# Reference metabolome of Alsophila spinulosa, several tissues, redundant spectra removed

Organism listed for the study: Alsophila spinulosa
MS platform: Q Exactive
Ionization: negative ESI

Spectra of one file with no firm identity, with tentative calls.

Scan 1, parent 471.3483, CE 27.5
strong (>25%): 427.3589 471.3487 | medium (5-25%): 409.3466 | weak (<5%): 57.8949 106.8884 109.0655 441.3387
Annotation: Tentatively Hederagenin, CC1(C)CCC2(C(=O)O)CCC3(C)C(=CCC4C5(C)CCC(O)C(C)(CO)C5CCC43C)C2C1 (C30H48O4, [M-H]-). Estimated probability 0.61.
Chance of each structure for C30H48O4 [M-H]-: Hederagenin, CC1(C)CCC2(C(=O)O)CCC3(C)C(=CCC4C5(C)CCC(O)C(C)(CO)C5CCC43C)C2C1: 61%; other: 39%
Peak assignments: 471.3487 = C30H47O4- precursor; 441.3387 = C29H45O3- loss of CH2O; 427.3589 = C29H47O2- loss of CO2; 409.3466 = C29H45O- loss of CH2O3

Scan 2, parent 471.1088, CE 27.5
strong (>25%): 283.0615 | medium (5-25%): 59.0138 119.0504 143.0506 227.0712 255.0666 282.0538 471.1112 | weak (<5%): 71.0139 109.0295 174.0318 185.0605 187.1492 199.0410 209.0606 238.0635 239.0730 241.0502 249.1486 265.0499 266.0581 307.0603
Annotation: Tentative composition C27H19O8-. Estimated probability 0.81.
Peak assignments: 471.1112 = C27H19O8- precursor; 283.0615 = C16H11O5-; 265.0499 = C16H9O4-; 255.0666 = C15H11O4-; 241.0502 = C14H9O4-; 227.0712 = C14H11O3-; 185.0605 = C12H9O2-; 143.0506 = C10H7O-; 119.0504 = C8H7O-; 59.0138 = C2H3O2-

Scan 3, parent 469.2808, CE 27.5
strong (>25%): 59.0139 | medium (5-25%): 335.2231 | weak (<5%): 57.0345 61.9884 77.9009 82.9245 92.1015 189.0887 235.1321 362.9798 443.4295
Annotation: Tentative composition C25H41O8-. Estimated probability 0.83.
Peak assignments: 335.2231 = C20H31O4-; 59.0139 = C2H3O2-
